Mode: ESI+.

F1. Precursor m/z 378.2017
86.0966  5 = C5H12N+ | 116.0699  38 = C5H10NO2+
119.0466  8 | 120.0801  10 = C8H10N+
136.0741  74 = C8H10NO+ | 137.0786  10
150.0578  5 | 181.0981  6 = C9H13N2O2+
209.0913  6 = C10H13N2O3+ | 246.1113  12 = C14H16NO3+
247.1082  8 = C13H15N2O3+ | 263.1376  60 = C14H19N2O3+
264.1369  15 = C18H18NO+ | 279.1327  37 = C14H19N2O4+ (C5H9NO lost)
280.1337  6 | 358.1443  7
361.1667  5 | 378.2001  100 = C19H28N3O5+ precursor
What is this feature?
Tentatively Val-Tyr-Pro, CC(C)C(N)C(=O)NC(Cc1ccc(O)cc1)C(=O)N1CCCC1C(=O)O or a related isomer (C19H27N3O5, [M+H]+). Likely class: Carboxylic acids and derivatives. tR 126 s.
Chance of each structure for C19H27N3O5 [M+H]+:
  Val-Tyr-Pro, CC(C)C(N)C(=O)NC(Cc1ccc(O)cc1)C(=O)N1CCCC1C(=O)O (0.13)
  Tyr-Val-Pro, CC(C)C(NC(=O)C(N)Cc1ccc(O)cc1)C(=O)N1CCCC1C(=O)O (0.04)
  none of these (0.83)

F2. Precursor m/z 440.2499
86.0959  10 = C5H12N+ | 87.0566  11
116.0704  10 = C5H10NO2+ | 167.0821  10 = C8H11N2O2+
184.1062  6 = C8H14N3O2+ | 196.0587  16 = C9H10NO4+
199.1458  7 = C15H19+ | 211.1435  12 = C11H19N2O2+
212.1019  24 = C9H14N3O3+ | 213.0872  18 = C9H13N2O4+
213.1220  7 = C10H17N2O3+ | 227.1028  12 = C10H15N2O4+
230.1137  11 = C9H16N3O4+ | 325.1853  14 = C15H25N4O4+
327.1685  20 = C19H23N2O3+ | 354.1727  7 = C15H24N5O5+ (C5H10O lost)
423.2297  9 | 440.2471  100 = C20H34N5O6+ precursor
What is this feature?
Ion C20H34N5O6+, likely [M+H]+ of C20H33N5O6; structure open. This scan alone may not settle the call. tR 122 s.

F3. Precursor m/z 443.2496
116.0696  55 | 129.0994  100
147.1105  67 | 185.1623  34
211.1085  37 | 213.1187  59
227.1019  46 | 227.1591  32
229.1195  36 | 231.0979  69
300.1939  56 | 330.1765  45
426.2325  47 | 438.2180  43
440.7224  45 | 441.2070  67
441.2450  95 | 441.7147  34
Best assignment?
Fragments with one fitting formula: 116.0696 C5H10NO2+. tR 125 s.

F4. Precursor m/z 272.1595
84.0821  21 | 86.1000  9
101.1089  6 | 116.0699  14 = C5H10NO2+
118.0917  14 | 127.0857  41 = C6H11N2O+
128.1125  9 | 129.1003  18 = C6H13N2O+
155.0793  45 | 157.1142  6
211.0189  7 | 215.1369  41 = C10H19N2O3+ (C2H3NO lost)
234.1455  7 = C9H20N3O4+ (C3H2 lost) | 247.0966  8
254.1492  6 = C12H20N3O3+ (H2O lost) | 255.1352  13 = C12H19N2O4+ (NH3 lost)
260.1171  7 | 272.1570  100 = C12H22N3O4+ precursor
Best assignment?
Ion C12H22N3O4+, likely [M+H]+ of C12H21N3O4; structure open. tR 122 s.

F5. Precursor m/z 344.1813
84.0454  10 = C4H6NO+ | 86.0960  18 = C5H12N+
116.0718  15 | 126.0566  15
127.0842  10 | 129.1017  20 = C6H13N2O+
136.0769  18 | 142.0897  10
143.1168  12 = C7H15N2O+ | 185.1621  11
201.1204  9 | 227.0661  10 = C9H11N2O5+
227.1016  15 = C10H15N2O4+ | 229.1185  14 = C10H17N2O4+
231.0963  60 = C9H15N2O5+ | 232.0993  11
342.1894  11 | 344.1794  100 = C15H26N3O6+ precursor
Best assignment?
Ion C15H26N3O6+, likely [M+H]+ of C15H25N3O6; structure open. This scan alone may not settle the call. tR 117 s.
Chance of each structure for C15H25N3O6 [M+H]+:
  Glu-Val-Pro, CC(C)C(NC(=O)C(N)CCC(=O)O)C(=O)N1CCCC1C(=O)O (0.14)
  none of these (0.86)

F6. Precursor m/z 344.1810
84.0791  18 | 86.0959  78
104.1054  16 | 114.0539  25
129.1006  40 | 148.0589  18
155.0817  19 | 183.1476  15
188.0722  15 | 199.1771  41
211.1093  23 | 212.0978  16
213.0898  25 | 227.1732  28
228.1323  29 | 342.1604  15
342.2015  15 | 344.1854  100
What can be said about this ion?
Fragments with one fitting formula: 104.1054 C5H14NO+, 86.0959 C5H12N+, 84.0791 C5H10N+. Often a marker: 104.1054 (choline), 86.0959 (leucine or isoleucine immonium), 84.0791 (lysine or pipecolate immonium); isomers are possible. tR 126 s.

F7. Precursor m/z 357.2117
84.0439  12 = C4H6NO+ | 84.0822  13
86.0973  41 = C5H12N+ | 101.0694  14 = C4H9N2O+
116.0697  22 = C5H10NO2+ | 129.1016  19 = C6H13N2O+
136.0774  18 | 147.0760  35 = C5H11N2O3+
175.1205  11 | 183.1467  12
187.1044  11 | 208.0587  19
211.1425  39 = C11H19N2O2+ | 226.1196  15
244.1280  98 = C10H18N3O4+ | 245.1142  32
340.1921  12 | 357.2105  100 = C16H29N4O5+ precursor
Which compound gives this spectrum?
Ion C16H29N4O5+, likely [M+H]+ of C16H28N4O5; structure open. This scan alone may not settle the call. tR 117 s.

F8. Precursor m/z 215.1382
83.0891  6 | 86.0965  8 = C5H12N+
116.0688  4 | 121.0063  4
129.1001  6 | 132.9575  4
135.0729  4 | 144.1011  100 = C7H14NO2+ (C3H5NO lost)
149.0500  5 | 155.9723  5
168.1298  4 | 173.9579  5
173.9836  8 | 185.0404  4
191.9734  19 | 200.1044  5
206.1230  5 | 215.1369  86 = C10H19N2O3+ precursor
Best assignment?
Ion formula probably C10H19N2O3+. Likely class: Carboxylic acids and derivatives. tR 116 s.

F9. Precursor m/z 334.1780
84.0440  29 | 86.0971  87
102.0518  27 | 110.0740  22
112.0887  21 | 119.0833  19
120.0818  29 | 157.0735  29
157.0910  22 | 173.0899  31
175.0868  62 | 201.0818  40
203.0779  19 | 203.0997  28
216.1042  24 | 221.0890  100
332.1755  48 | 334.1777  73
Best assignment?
Ion formula probably C17H24N3O4+. This scan alone may not settle the call. tR 120 s.

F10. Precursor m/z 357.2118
86.0969  84 = C5H12N+ | 101.0711  18 = C4H9N2O+
116.0700  46 = C5H10NO2+ | 129.1023  38 = C6H13N2O+
130.0488  22 = C5H8NO3+ | 132.1019  22 = C6H14NO2+
147.0760  42 = C5H11N2O3+ | 181.0952  23 = C9H13N2O2+
209.0924  18 = C10H13N2O3+ | 211.1439  27 = C11H19N2O2+
215.1396  20 = C10H19N2O3+ | 227.1041  39
243.1314  44 = C11H19N2O4+ | 244.1268  91 = C10H18N3O4+
245.1114  23 = C10H17N2O5+ | 340.1929  24
355.2375  20 | 357.2097  100 = C16H29N4O5+ precursor
Which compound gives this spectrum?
Ion formula probably C16H29N4O5+. tR 120 s.
Chance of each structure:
  Leu-Gln-Pro, CC(C)CC(N)C(=O)NC(CCC(N)=O)C(=O)N1CCCC1C(=O)O as [M+H]+ (0.05)
  Ile-Gln-Pro, CCC(C)C(N)C(=O)NC(CCC(N)=O)C(=O)N1CCCC1C(=O)O as [M+H]+ (0.04)
  isoleucylaspartyllysine, CCC(C)C(N)C(=O)NC(CC(=O)O)C(=O)NC(CCCCN)C(=O)O as [M+H-H2O]+ (0.04)
  none of these (0.87)

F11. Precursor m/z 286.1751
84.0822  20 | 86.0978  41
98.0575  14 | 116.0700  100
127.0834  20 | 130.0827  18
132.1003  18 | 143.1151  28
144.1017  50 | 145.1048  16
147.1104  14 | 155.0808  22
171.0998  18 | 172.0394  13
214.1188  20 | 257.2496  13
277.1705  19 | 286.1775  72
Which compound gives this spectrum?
Ion formula probably C13H24N3O4+. tR 125 s.

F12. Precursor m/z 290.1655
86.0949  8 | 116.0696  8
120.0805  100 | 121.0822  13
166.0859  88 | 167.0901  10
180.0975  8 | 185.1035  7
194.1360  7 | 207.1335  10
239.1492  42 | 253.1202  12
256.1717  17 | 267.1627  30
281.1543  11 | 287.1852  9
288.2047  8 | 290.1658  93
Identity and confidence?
Fragments with one fitting formula: 120.0805 C8H10N+, 86.0949 C5H12N+. Often a marker: 120.0805 (phenylalanine immonium); isomers are possible. tR 128 s.

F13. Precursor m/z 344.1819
86.0974  62 = C5H12N+ | 116.0705  100 = C5H10NO2+
120.0785  24 | 129.1017  33 = C6H13N2O+
130.0880  22 | 136.0744  43 = C8H10NO+
155.0808  28 = C7H11N2O2+ | 201.1195  41
231.0968  95 = C9H15N2O5+ | 247.1203  21
269.1292  22 | 284.1412  30
301.1650  22 | 315.1292  20
326.1704  21 = C15H24N3O5+ (H2O lost) | 342.1429  30
342.1945  28 | 344.1814  100 = C15H26N3O6+ precursor
What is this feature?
Ion formula probably C15H26N3O6+. tR 116 s.
Chance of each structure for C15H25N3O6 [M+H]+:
  Leu-Asp-Pro, CC(C)CC(N)C(=O)NC(CC(=O)O)C(=O)N1CCCC1C(=O)O (0.21)
  Ile-Asp-Pro, CCC(C)C(N)C(=O)NC(CC(=O)O)C(=O)N1CCCC1C(=O)O (0.11)
  Asp-Leu-Pro, CC(C)CC(NC(=O)C(N)CC(=O)O)C(=O)N1CCCC1C(=O)O (0.04)
  none of these (0.64)

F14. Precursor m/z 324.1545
83.0618  3 | 113.0700  4
120.0803  41 = C8H10N+ | 131.0807  27 = C5H11N2O2+
159.0761  81 = C6H11N2O3+ | 160.0787  6
166.0851  100 = C9H12NO2+ | 167.0885  10
172.0743  2 | 207.1100  6
217.0972  2 | 235.1056  5 = C12H15N2O3+ (C3H7NO2 lost)
253.1172  50 = C12H17N2O4+ (C3H5NO lost) | 254.1187  7
263.1037  3 | 288.1338  6 = C15H18N3O3+ (2 H2O lost)
306.1447  11 = C15H20N3O4+ (H2O lost) | 324.1553  44 = C15H22N3O5+ precursor
What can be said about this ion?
Likely Ala-Ser-Phe, CC(N)C(=O)NC(CO)C(=O)NC(Cc1ccccc1)C(=O)O or a close isomer (C15H21N3O5, [M+H]+). tR 120 s.
Chance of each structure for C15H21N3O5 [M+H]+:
  Ala-Ser-Phe, CC(N)C(=O)NC(CO)C(=O)NC(Cc1ccccc1)C(=O)O (0.74)
  none of these (0.26)

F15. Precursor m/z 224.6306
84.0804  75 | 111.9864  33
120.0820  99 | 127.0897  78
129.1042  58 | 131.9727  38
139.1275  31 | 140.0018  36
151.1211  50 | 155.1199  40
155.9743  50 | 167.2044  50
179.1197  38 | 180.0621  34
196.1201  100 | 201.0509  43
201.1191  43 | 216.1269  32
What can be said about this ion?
No confident match or formula. tR 121 s.

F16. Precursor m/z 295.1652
86.0965  82 = C5H12N+ | 110.0722  12
116.9844  15 | 120.0817  22 = C8H10N+
127.0873  18 = C6H11N2O+ | 129.0663  14 = C5H9N2O2+
129.1055  23 | 137.0771  16
139.0515  12 | 143.1174  15 = C7H15N2O+
163.0397  22 = C9H7O3+ | 166.0832  25
171.1473  12 = C9H19N2O+ | 182.0796  22 = C9H12NO3+
208.0588  100 = C10H10NO4+ (C5H13N lost) | 226.0772  15
249.1360  12 | 293.1841  15
Which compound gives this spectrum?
Ion C15H23N2O4+, likely [M+H]+ of C15H22N2O4; structure open. This scan alone may not settle the call. tR 122 s.
Chance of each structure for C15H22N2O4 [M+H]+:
  H-Leu-Tyr-OH, CC(C)CC(N)C(=O)NC(Cc1ccc(O)cc1)C(=O)O (0.26)
  H-Tyr-Leu-OH, CC(C)CC(NC(=O)C(N)Cc1ccc(O)cc1)C(=O)O (0.09)
  H-Tyr-Ile-OH, CCC(C)C(NC(=O)C(N)Cc1ccc(O)cc1)C(=O)O (0.06)
  CCCCC(NC(=O)C(N)Cc1ccc(O)cc1)C(=O)O (0.03)
  none of these (0.56)

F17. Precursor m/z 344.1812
86.0976  48 = C5H12N+ | 116.0700  29 = C5H10NO2+
117.1033  20 = C5H13N2O+ | 118.0867  27 = C5H12NO2+
129.1055  36 | 130.1027  21
159.0909  19 = C10H11N2+ | 169.1354  21
181.0956  72 = C9H13N2O2+ | 200.1378  25 = C9H18N3O2+
209.0890  54 | 215.1367  69 = C10H19N2O3+
228.1326  23 = C10H18N3O3+ | 240.1370  25
308.1529  41 | 326.1706  100 = C15H24N3O5+ (H2O lost)
327.1717  26 | 342.1456  19
Identity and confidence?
Ion formula probably C15H26N3O6+. This scan alone may not settle the call. tR 128 s.

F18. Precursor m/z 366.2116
84.0446  5 = C4H6NO+ | 86.0974  11 = C5H12N+
104.0512  5 | 110.0704  32 = C5H8N3+
116.0668  4 | 129.1014  7 = C6H13N2O+
136.0748  9 = C8H10NO+ | 138.0663  6 = C6H8N3O+
201.1304  5 | 229.1545  62 = C11H21N2O3+
230.1545  6 = C15H20NO+ | 235.1194  10
330.1906  5 = C17H24N5O2+ (2 H2O lost) | 345.8741  3
348.2005  8 = C17H26N5O3+ (H2O lost) | 351.0640  3
364.2050  8 | 366.2124  100 = C17H28N5O4+ precursor
What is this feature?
Ion formula probably C17H28N5O4+. tR 120 s.
Chance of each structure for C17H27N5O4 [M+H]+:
  CCC(C)C(NC(=O)C1CCCN1C(=O)C(N)Cc1cnc[nH]1)C(=O)O (0.22)
  CC(C)CC(NC(=O)C1CCCN1C(=O)C(N)Cc1cnc[nH]1)C(=O)O (0.11)
  COC(=O)C(NC(=O)C1CCCN1C(=O)C(N)Cc1cnc[nH]1)C(C)C (in silico) (0.04)
  CC(C)CC(NC(=O)C(N)Cc1cnc[nH]1)C(=O)N1CCCC1C(=O)O (0.04)
  none of these (0.59)

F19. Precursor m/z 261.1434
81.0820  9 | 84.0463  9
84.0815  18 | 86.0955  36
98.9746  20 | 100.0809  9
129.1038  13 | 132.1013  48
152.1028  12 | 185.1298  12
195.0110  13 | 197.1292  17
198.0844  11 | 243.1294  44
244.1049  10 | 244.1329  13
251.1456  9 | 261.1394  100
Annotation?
Neutral losses: C5H7NO3 to 132.1013, C6H12O6 to 81.0820. Fragments with one fitting formula: 86.0955 C5H12N+, 84.0815 C5H10N+. Often a marker: 86.0955 (leucine or isoleucine immonium), 84.0815 (lysine or pipecolate immonium); isomers are possible. tR 122 s.

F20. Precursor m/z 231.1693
86.0963  9 = C5H12N+ | 100.0760  12 = C5H10NO+
116.0705  2 | 117.0730  1
118.0853  2 | 132.1008  6 = C6H14NO2+ (C5H9NO lost)
168.1375  13 = C10H18NO+ (CH5NO2 lost) | 169.1434  3
184.0945  1 | 212.0911  3
213.1581  2 | 214.1425  60 = C11H20NO3+ (NH3 lost)
215.1486  4 | 231.1690  100 = C11H23N2O3+ precursor
Best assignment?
Tentatively 2-(5-aminopentanoylamino)-4-methylpentanoic acid, CC(C)CC(NC(=O)CCCCN)C(=O)O or a related isomer (C11H22N2O3, [M+H]+). Likely class: Carboxylic acids and derivatives. tR 120 s.
Chance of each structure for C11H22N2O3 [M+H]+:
  2-(5-aminopentanoylamino)-4-methylpentanoic acid, CC(C)CC(NC(=O)CCCCN)C(=O)O (0.62)
  none of these (0.38)

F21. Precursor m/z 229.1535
84.0842  1 | 86.0965  26 = C5H12N+
116.0699  46 = C5H10NO2+ | 116.9854  2
117.0715  1 | 129.1023  2
130.0879  1 | 132.1012  1
134.9949  1 | 136.0737  2
184.0943  2 | 210.0806  1
212.0905  3 | 219.1534  1
220.1434  1 | 224.8120  1
226.1554  1 | 229.1535  100 = C11H21N2O3+ precursor
Identity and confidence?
Ion C11H21N2O3+, likely [M+H]+ of C11H20N2O3; structure open. Likely class: Carboxylic acids and derivatives. This scan alone may not settle the call. tR 119 s.
Chance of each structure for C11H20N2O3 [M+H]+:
  H-Ile-Pro-OH, CCC(C)C(N)C(=O)N1CCCC1C(=O)O (0.07)
  Leucylproline, CC(C)CC(N)C(=O)N1CCCC1C(=O)O (0.05)
  none of these (0.88)

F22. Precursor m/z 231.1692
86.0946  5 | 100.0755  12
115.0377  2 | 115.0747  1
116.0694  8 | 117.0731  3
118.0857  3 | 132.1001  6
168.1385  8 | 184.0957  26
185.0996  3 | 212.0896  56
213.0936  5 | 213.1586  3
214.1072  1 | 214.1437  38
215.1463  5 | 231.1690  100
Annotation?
Ion C11H23N2O3+, likely [M+H]+ of C11H22N2O3; structure open. tR 122 s.

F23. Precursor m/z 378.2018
86.0943  10 | 116.0709  78 = C5H10NO2+
120.0814  28 = C8H10N+ | 122.0600  10 = C7H8NO+
129.1002  17 = C6H13N2O+ | 136.0754  43 = C8H10NO+
137.0807  9 | 147.0429  10 = C9H7O2+
173.0924  9 = C7H13N2O3+ | 246.1106  9 = C14H16NO3+
247.1093  9 | 263.1355  32
279.1322  32 = C14H19N2O4+ (C5H9NO lost) | 371.2068  11
373.8800  8 | 376.1458  9
376.1808  12 | 378.2000  100 = C19H28N3O5+ precursor
What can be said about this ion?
Ion C19H28N3O5+, likely [M+H]+ of C19H27N3O5; structure open. tR 127 s.
Chance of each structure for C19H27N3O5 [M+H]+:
  Val-Tyr-Pro, CC(C)C(N)C(=O)NC(Cc1ccc(O)cc1)C(=O)N1CCCC1C(=O)O (0.22)
  Tyr-Val-Pro, CC(C)C(NC(=O)C(N)Cc1ccc(O)cc1)C(=O)N1CCCC1C(=O)O (0.20)
  none of these (0.58)

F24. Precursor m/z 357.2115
86.0968  23 = C5H12N+ | 114.0537  13 = C5H8NO2+
116.0677  16 | 120.0792  7 = C8H10N+
129.1007  10 = C6H13N2O+ | 130.0501  12 = C5H8NO3+
136.0739  9 | 147.0757  33 = C5H11N2O3+
199.1112  7 = C14H15O+ | 201.1243  7 = C9H17N2O3+
211.1435  22 = C11H19N2O2+ | 215.1385  12 = C10H19N2O3+
227.1059  12 | 243.1327  16 = C11H19N2O4+
244.1275  54 = C10H18N3O4+ | 245.1102  13 = C10H17N2O5+
341.1542  12 | 357.2128  100 = C16H29N4O5+ precursor
Best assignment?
Ion formula probably C16H29N4O5+. This scan alone may not settle the call. tR 118 s.

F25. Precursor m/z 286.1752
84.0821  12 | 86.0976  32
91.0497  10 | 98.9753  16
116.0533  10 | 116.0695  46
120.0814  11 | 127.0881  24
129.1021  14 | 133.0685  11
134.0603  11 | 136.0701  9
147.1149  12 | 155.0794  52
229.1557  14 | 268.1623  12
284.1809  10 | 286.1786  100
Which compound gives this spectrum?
Candidate ion formulas, none certain: C13H24N3O4+ 0.82. If right, neutral C13H23N3O4, [M+H]+. If C13H24N3O4+: peaks explained: 268.1623 C13H22N3O3+, 229.1557 C11H21N2O3+, 155.0794 C7H11N2O2+, 147.1149 C11H15+, 136.0701 C3H10N3O3+, 134.0603 C8H8NO+, 129.1021 C6H13N2O+, 120.0814 C8H10N+, 116.0695 C5H10NO2+, 91.0497 C2H7N2O2+, 86.0976 C5H12N+. tR 123 s.

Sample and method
Species: Mus musculus
MS platform: maXis
Genotype: wild type
Time: 6 months
Strain: C57Bl/6
Extract: ethanol-water (9:1)
Method: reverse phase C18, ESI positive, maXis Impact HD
Material: feces
Treatment: high-fat diet
Health: NASH, obesity
Antibiotics: none
Project: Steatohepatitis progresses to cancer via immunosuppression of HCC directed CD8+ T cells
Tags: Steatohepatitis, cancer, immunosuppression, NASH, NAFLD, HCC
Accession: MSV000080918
